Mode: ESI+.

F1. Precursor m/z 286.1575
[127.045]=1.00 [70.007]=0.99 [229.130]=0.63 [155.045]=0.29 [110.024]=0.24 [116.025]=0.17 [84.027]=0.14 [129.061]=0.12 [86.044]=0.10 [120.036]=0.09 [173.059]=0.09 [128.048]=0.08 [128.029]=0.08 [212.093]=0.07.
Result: Unknown. Retention time: 1.1 min.

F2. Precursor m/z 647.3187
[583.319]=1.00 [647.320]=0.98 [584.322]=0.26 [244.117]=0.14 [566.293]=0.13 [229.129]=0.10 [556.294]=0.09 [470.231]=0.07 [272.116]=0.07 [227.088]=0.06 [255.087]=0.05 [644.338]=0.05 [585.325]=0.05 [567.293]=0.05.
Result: Ranked ion formulas (unconfirmed): C25H51N4O13S+ (score 0.08, explains 96%). Retention time: 1.2 min.

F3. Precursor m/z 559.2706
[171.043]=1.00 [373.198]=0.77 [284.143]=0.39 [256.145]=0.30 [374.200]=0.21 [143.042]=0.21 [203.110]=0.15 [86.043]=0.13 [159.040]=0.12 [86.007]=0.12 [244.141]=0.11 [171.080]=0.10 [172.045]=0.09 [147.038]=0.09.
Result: Unknown. Retention time: 1.3 min.

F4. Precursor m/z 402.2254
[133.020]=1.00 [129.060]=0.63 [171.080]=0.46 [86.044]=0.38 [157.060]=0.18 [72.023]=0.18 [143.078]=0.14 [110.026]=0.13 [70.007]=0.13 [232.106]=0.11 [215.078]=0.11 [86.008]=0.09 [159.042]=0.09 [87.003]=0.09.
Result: No confident match or formula. Retention time: 1.4 min.

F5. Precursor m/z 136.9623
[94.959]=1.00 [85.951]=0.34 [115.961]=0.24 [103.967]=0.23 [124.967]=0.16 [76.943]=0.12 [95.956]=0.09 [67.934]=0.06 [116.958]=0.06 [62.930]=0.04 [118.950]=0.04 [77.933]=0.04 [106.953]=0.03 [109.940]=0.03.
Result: Reads as inorganic or metal-containing ion. Retention time: 1.5 min.

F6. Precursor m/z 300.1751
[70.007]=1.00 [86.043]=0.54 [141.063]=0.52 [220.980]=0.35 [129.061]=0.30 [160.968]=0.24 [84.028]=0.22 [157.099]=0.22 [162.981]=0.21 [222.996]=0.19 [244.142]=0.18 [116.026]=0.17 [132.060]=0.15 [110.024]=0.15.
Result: No confident match or formula. Retention time: 1.6 min.

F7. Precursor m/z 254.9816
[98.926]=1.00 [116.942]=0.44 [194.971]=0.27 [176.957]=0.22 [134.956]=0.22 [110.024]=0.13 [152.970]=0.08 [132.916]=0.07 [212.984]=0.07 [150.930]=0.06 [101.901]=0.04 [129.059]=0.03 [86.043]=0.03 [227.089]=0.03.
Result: Reads as inorganic or metal-containing ion. Retention time: 1.8 min.

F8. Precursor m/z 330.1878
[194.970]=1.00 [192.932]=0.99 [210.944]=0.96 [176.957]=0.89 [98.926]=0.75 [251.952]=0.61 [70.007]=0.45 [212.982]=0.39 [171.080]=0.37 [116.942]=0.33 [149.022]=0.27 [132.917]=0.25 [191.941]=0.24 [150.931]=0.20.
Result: Unassigned. Retention time: 1.8 min.

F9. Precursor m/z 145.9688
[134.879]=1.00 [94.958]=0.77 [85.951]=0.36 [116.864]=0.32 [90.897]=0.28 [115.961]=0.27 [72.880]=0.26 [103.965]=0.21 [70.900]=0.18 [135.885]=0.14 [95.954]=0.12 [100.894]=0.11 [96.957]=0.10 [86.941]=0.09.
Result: Reads as inorganic or metal-containing ion. Retention time: 2.0 min.

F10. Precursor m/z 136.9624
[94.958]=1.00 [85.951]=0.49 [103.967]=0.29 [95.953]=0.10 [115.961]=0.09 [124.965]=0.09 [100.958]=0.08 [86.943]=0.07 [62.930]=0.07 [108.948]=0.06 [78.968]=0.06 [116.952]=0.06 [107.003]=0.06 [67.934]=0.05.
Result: Reads as inorganic or metal-containing ion. Retention time: 2.0 min.

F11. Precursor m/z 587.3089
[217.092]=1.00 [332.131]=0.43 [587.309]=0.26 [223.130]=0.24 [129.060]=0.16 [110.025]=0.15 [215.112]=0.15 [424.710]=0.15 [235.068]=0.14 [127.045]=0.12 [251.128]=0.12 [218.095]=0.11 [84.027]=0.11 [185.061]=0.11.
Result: Not annotated. Retention time: 2.3 min.

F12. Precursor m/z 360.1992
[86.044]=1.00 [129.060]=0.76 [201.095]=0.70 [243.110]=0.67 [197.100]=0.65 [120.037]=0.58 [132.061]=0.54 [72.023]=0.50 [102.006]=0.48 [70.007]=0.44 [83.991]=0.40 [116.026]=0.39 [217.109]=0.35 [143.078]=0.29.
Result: Unknown. Retention time: 2.5 min.

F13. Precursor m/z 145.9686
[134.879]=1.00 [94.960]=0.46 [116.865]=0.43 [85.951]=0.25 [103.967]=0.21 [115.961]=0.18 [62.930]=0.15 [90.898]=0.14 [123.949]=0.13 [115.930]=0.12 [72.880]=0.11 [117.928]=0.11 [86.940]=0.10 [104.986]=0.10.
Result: Reads as inorganic or metal-containing ion. Retention time: 3.3 min.

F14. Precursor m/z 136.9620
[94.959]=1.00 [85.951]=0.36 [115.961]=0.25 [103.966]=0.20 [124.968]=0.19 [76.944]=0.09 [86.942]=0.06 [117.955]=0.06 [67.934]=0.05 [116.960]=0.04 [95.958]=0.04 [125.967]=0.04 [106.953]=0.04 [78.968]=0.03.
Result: Reads as inorganic or metal-containing ion. Retention time: 3.4 min.

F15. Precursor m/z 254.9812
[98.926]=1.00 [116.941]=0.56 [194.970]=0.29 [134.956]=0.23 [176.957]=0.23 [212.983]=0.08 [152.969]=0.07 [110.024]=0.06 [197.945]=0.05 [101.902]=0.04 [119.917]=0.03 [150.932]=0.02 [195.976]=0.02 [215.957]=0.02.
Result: Reads as inorganic or metal-containing ion. Retention time: 3.4 min.

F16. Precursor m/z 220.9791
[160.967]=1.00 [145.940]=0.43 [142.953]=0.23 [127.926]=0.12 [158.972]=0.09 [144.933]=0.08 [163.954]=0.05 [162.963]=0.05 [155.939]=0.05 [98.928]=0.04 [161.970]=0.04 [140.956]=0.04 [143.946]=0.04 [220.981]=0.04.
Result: Reads as inorganic or metal-containing ion. Retention time: 3.8 min.

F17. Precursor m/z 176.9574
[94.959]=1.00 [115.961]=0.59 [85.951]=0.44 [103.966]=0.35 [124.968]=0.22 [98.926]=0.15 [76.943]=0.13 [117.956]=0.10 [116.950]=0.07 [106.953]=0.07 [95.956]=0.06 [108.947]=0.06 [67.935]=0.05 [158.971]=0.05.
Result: Reads as inorganic or metal-containing ion. Retention time: 3.9 min.

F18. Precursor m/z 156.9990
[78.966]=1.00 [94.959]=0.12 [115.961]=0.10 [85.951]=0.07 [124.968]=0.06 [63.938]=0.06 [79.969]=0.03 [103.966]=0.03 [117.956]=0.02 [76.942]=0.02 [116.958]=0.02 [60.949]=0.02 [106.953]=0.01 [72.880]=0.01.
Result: Reads as inorganic or metal-containing ion. Retention time: 4.0 min.

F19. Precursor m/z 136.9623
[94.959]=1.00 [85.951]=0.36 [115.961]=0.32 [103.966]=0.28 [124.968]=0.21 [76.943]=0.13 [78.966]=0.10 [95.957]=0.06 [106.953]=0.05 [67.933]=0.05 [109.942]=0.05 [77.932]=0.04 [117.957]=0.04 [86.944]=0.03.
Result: Reads as inorganic or metal-containing ion. Retention time: 4.1 min.

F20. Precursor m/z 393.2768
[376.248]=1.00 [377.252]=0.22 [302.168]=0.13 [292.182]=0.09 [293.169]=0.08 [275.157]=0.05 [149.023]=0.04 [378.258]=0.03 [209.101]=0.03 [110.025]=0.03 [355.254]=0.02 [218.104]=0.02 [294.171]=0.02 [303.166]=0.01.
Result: Losses from the precursor: NH3 to 376.248. Ranked ion formulas (unconfirmed): C22H37N2O4+ (score 0.70, explains 41%). The first would be C22H36N2O4 as [M+H]+. Under C22H37N2O4+: fragment formulas: 376.248 C22H34NO4+, 149.023 C8H5O3+. Retention time: 4.4 min.

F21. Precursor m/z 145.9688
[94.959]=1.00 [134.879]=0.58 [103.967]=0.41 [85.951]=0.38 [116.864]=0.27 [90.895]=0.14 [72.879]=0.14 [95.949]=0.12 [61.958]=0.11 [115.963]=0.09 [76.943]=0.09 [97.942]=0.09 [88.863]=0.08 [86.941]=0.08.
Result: Reads as inorganic or metal-containing ion. Retention time: 4.7 min.

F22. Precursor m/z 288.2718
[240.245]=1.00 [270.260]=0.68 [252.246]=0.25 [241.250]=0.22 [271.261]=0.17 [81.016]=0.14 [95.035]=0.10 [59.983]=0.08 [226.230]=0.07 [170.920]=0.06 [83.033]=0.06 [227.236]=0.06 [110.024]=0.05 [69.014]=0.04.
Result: Losses from the precursor: H2O to 270.260. Retention time: 4.9 min.

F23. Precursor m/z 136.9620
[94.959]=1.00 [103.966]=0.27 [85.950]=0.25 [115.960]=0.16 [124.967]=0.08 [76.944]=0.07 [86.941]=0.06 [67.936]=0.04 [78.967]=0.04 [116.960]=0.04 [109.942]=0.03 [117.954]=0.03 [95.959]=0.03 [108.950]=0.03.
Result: Reads as inorganic or metal-containing ion. Retention time: 5.0 min.

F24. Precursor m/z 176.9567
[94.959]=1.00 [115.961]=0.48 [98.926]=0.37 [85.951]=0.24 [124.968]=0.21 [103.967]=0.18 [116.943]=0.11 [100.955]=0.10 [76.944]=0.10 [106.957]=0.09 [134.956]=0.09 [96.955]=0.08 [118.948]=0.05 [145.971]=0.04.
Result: Reads as inorganic or metal-containing ion. Retention time: 5.1 min.

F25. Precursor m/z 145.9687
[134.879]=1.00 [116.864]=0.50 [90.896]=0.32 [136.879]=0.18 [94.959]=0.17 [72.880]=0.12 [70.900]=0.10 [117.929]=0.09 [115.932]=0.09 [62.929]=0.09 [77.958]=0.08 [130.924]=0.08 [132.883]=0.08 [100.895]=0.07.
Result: Reads as inorganic or metal-containing ion. Retention time: 9.6 min.

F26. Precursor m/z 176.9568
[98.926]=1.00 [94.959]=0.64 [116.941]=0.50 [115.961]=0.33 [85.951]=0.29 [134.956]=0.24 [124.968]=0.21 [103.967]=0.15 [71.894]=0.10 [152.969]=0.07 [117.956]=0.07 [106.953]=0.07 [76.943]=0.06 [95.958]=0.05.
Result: Reads as inorganic or metal-containing ion. Retention time: 9.6 min.

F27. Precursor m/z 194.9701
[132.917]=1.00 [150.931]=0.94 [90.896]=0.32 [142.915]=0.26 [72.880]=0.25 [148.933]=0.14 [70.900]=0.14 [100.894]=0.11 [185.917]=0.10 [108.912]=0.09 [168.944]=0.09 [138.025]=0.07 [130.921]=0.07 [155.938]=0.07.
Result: Reads as inorganic or metal-containing ion. Retention time: 9.7 min.

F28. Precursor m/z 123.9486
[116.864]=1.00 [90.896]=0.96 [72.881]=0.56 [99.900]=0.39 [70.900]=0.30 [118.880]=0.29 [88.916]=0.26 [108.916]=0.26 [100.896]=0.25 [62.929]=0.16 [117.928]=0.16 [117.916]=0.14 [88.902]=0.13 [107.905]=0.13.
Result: Reads as inorganic or metal-containing ion. Retention time: 9.7 min.

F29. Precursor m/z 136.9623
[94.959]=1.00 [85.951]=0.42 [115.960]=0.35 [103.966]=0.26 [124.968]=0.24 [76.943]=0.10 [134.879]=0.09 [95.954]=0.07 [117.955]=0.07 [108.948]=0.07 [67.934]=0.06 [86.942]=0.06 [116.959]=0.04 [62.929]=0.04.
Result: Reads as inorganic or metal-containing ion. Retention time: 9.9 min.

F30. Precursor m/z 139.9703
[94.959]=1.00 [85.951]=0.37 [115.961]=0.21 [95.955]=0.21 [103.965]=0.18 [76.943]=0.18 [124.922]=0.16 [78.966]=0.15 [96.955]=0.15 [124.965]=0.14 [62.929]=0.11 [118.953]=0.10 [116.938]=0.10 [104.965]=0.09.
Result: Reads as inorganic or metal-containing ion. Retention time: 9.9 min.

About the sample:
Organism: Bacteroides thetaiotaomicron
Acquired on: impact HD
Sample: medium: diluted BHI; extract: 50% methanol-water; treatment: no supplement (control); time: 48 h; setting: anaerobic; strain: VPI-5482
Data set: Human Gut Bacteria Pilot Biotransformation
